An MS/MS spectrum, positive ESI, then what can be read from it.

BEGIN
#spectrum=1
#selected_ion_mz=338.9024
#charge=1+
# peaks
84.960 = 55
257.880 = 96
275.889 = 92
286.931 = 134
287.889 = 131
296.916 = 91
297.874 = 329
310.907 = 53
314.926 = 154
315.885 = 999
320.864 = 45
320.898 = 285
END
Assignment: Likely inorganic or metal-containing ion. RT 10 s.

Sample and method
Organism: Homo sapiens
Instrument: Q Exactive
Study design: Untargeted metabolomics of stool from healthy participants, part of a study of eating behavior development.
Method: C18 RP-UHPLC, Q Exactive, positive mode
Material: stool
Clinical group: healthy
Extract: ethanol-water (9:1)
Dataset: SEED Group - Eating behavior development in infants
Tags: Metabolomics
